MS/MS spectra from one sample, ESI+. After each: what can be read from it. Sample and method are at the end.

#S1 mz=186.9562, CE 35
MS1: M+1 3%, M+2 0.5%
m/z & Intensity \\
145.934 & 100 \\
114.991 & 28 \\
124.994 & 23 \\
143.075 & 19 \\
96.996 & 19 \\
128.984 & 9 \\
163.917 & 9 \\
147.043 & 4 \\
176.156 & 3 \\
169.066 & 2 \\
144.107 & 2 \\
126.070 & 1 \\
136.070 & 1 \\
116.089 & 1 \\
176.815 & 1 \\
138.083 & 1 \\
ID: Reads as inorganic or metal-containing ion. A better scan would help confirm this. (p = 0.78). Elutes at 1592 s.

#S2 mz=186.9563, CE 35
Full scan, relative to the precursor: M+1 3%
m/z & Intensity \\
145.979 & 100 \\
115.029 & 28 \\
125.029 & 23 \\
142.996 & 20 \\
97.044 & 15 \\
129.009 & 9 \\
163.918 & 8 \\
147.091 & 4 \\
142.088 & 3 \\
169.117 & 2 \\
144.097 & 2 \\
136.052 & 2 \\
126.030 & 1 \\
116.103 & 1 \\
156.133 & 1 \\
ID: Reads as inorganic or metal-containing ion. A better scan would help confirm this. (p = 0.78). Elutes at 1599 s.

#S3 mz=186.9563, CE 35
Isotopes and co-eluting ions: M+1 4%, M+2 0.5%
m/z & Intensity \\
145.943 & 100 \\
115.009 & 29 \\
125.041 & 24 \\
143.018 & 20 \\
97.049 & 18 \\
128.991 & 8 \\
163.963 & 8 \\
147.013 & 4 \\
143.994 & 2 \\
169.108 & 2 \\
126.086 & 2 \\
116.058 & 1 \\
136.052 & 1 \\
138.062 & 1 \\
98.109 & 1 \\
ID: Reads as inorganic or metal-containing ion. A better scan would help confirm this. (p = 0.78). Elutes at 1556 s.

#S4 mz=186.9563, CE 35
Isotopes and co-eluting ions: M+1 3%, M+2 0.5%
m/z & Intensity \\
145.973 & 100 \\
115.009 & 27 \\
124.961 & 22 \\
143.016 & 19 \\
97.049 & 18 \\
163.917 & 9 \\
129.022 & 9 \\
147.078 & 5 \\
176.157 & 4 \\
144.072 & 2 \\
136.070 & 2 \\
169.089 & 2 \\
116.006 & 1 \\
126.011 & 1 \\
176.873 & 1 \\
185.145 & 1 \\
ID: Reads as inorganic or metal-containing ion. A better scan would help confirm this. (p = 0.78). Elutes at 1597 s.

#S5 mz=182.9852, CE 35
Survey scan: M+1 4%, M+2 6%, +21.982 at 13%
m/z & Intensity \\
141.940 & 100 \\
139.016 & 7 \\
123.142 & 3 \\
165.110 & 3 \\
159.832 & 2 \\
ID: Reads as inorganic or metal-containing ion. (p = 0.65). Elutes at 1552 s.

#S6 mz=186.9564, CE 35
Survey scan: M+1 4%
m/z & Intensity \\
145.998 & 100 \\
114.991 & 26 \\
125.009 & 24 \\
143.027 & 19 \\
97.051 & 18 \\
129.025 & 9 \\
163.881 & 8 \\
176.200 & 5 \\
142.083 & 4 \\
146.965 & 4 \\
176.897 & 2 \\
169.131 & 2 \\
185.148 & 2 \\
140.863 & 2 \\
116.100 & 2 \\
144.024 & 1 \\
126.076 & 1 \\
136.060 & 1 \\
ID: Reads as inorganic or metal-containing ion. A better scan would help confirm this. (p = 0.78). Elutes at 1590 s.

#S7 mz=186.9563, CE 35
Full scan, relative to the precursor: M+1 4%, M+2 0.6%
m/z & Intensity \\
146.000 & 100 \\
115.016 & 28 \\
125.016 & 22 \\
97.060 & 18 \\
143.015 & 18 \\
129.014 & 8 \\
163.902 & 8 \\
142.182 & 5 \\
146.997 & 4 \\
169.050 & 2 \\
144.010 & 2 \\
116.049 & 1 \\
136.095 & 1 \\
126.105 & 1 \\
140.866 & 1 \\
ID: Reads as inorganic or metal-containing ion. A better scan would help confirm this. (p = 0.78). Elutes at 1563 s.

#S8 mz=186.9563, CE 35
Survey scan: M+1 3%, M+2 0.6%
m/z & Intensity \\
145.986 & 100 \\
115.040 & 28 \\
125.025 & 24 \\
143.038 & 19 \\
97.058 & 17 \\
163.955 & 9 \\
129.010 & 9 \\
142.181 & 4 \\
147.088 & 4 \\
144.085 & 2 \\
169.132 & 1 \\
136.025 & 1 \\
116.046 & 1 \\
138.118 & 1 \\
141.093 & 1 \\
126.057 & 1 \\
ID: Reads as inorganic or metal-containing ion. A better scan would help confirm this. (p = 0.78). Elutes at 1566 s.

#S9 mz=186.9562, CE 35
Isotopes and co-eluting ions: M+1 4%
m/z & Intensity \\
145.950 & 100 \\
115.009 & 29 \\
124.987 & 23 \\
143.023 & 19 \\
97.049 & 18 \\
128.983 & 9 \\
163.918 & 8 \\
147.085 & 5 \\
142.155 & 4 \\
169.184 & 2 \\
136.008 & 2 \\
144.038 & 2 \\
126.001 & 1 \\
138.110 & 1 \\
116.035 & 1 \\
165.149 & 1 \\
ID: Reads as inorganic or metal-containing ion. A better scan would help confirm this. (p = 0.78). Elutes at 1587 s.

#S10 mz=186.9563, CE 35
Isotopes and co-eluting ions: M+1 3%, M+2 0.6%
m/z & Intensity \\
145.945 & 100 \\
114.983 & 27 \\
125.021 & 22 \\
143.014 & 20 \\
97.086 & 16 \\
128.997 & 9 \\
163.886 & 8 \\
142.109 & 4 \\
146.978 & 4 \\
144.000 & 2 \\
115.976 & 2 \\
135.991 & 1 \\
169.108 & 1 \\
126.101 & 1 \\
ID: Reads as inorganic or metal-containing ion. A better scan would help confirm this. (p = 0.78). Elutes at 1602 s.

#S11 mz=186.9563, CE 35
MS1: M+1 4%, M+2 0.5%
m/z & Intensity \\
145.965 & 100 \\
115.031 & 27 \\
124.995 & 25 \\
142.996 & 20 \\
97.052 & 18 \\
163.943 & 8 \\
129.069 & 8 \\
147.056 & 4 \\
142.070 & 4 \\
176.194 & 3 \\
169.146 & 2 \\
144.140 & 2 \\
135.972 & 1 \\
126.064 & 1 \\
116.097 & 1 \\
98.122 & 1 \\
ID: Reads as inorganic or metal-containing ion. A better scan would help confirm this. (p = 0.78). Elutes at 1553 s.

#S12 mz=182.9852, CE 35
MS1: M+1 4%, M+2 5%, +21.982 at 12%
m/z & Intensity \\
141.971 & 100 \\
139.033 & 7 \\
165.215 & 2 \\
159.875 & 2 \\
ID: Reads as inorganic or metal-containing ion. (p = 0.65). Elutes at 1542 s.

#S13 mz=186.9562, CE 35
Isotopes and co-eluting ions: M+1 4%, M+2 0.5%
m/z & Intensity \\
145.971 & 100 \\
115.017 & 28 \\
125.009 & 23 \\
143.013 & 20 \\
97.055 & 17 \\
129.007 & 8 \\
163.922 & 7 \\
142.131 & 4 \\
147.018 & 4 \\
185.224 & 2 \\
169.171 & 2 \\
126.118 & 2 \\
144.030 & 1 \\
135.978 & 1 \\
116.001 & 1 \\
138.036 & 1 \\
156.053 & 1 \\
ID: Reads as inorganic or metal-containing ion. A better scan would help confirm this. (p = 0.78). Elutes at 1568 s.

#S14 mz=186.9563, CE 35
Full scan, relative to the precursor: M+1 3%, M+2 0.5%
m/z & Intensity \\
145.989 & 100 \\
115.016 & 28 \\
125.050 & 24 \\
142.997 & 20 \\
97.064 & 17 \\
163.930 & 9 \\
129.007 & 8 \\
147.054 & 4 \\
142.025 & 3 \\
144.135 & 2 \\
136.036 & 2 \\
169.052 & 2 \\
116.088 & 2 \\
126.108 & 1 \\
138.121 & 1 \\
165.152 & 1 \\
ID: Reads as inorganic or metal-containing ion. A better scan would help confirm this. (p = 0.78). Elutes at 1583 s.

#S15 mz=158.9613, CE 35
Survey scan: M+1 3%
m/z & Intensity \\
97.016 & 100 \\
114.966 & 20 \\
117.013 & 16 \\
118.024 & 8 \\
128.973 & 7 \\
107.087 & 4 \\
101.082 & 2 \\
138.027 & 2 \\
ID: Reads as inorganic or metal-containing ion. A better scan would help confirm this. (p = 0.78). Elutes at 1597 s.

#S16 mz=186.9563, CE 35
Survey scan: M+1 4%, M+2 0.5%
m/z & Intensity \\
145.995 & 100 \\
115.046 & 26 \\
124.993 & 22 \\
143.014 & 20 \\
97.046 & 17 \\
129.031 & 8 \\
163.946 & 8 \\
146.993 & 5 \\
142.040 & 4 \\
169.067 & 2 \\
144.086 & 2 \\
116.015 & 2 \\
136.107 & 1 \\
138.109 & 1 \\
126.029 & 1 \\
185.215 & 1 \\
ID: Reads as inorganic or metal-containing ion. A better scan would help confirm this. (p = 0.78). Elutes at 1551 s.

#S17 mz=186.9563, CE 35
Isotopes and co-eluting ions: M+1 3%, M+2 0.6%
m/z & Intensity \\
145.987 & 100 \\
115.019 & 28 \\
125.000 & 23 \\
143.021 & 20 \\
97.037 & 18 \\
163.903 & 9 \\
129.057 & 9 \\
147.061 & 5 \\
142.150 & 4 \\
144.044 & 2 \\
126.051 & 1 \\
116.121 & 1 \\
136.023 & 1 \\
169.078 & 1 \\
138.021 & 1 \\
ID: Reads as inorganic or metal-containing ion. A better scan would help confirm this. (p = 0.78). Elutes at 1580 s.

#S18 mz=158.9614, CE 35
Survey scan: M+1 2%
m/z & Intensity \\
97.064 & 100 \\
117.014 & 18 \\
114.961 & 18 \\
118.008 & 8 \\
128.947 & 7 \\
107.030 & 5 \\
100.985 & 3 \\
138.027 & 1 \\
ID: Reads as inorganic or metal-containing ion. A better scan would help confirm this. (p = 0.74). Elutes at 1595 s.

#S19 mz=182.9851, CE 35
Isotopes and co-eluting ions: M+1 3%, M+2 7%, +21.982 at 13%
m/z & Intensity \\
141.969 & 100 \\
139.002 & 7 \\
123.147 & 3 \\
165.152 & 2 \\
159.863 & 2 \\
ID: Reads as inorganic or metal-containing ion. (p = 0.65). Elutes at 1562 s.

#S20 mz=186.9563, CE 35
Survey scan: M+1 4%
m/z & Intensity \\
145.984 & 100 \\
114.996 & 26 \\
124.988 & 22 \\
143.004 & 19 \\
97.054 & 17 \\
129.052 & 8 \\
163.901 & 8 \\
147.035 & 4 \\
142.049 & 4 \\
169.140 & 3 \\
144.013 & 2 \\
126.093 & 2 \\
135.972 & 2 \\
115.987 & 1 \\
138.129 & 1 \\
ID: Reads as inorganic or metal-containing ion. A better scan would help confirm this. (p = 0.78). Elutes at 1548 s.

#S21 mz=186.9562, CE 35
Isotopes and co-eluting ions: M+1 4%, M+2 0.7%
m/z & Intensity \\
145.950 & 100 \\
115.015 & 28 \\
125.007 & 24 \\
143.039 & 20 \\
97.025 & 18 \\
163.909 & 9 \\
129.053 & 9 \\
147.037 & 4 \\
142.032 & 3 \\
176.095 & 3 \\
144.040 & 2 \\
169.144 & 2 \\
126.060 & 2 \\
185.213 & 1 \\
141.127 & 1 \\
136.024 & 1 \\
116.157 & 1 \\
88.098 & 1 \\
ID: Reads as inorganic or metal-containing ion. A better scan would help confirm this. (p = 0.78). Elutes at 1561 s.

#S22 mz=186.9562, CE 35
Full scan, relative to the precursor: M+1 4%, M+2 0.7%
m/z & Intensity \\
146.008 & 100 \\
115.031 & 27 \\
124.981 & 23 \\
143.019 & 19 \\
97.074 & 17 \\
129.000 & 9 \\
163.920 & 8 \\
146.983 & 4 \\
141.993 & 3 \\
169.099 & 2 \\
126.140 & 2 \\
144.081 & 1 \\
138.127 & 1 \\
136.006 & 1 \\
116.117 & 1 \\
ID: Reads as inorganic or metal-containing ion. A better scan would help confirm this. (p = 0.78). Elutes at 1585 s.

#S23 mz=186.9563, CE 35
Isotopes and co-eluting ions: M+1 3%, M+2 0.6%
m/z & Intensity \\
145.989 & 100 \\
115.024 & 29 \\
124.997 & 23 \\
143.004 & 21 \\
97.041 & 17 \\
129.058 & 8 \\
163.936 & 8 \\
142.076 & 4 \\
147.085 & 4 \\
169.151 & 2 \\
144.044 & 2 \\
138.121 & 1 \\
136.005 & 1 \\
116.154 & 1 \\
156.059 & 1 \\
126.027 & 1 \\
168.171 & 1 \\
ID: Reads as inorganic or metal-containing ion. A better scan would help confirm this. (p = 0.78). Elutes at 1558 s.

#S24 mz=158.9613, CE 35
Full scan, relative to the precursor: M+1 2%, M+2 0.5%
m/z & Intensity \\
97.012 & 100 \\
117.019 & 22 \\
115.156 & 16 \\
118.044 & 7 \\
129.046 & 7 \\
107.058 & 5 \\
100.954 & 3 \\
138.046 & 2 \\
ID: Reads as inorganic or metal-containing ion. A better scan would help confirm this. (p = 0.75). Elutes at 1600 s.

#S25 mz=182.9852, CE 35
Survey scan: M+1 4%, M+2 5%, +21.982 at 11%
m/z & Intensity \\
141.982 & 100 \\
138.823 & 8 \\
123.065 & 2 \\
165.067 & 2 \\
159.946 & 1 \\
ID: Reads as inorganic or metal-containing ion. (p = 0.65). Elutes at 1547 s.

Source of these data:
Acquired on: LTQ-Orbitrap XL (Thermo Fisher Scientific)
Sample: a blank or control run
Data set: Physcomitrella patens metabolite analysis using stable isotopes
